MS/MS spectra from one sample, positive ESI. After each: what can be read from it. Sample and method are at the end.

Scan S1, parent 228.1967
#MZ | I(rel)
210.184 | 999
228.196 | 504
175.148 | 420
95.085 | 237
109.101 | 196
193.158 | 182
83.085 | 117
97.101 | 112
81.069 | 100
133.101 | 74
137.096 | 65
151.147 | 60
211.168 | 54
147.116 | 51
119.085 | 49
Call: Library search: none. No confident formula. Losses from the precursor: H2O to 210.184, H2O + NH3 to 193.158. Fragments with one fitting formula: 109.101 C8H13+, 97.101 C7H13+, 95.085 C7H11+, 83.085 C6H11+, 81.069 C6H9+. RT 8.4 min.

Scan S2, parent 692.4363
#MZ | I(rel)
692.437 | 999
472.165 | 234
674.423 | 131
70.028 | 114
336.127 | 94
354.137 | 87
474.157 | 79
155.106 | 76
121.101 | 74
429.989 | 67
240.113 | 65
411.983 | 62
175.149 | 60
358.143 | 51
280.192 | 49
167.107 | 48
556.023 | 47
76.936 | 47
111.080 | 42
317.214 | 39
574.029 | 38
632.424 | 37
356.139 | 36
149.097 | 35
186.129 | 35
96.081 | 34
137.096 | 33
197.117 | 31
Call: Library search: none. No confident formula. Losses from the precursor: H2O to 674.423. Fragments with one fitting formula: 155.106 C9H15O2+, 121.101 C9H13+, 111.080 C7H11O+, 70.028 C3H4NO+. RT 8.4 min.

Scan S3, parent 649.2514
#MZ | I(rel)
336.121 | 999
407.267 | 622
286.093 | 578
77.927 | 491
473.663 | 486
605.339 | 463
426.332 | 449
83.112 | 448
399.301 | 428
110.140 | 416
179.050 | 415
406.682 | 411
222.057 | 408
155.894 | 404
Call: The ion is C36H38N2NaO8+. This ion alone may not settle the call. RT 8.6 min.

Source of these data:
Source given for the study: environmental samples
Instrument: LTQ Orbitrap Elite
Study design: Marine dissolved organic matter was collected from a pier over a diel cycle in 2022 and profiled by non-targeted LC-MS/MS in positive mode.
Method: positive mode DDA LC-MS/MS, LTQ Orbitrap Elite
Setting: coastal pier, diel sampling
Material: seawater dissolved organic matter
Extract: PPL solid-phase extraction
Project: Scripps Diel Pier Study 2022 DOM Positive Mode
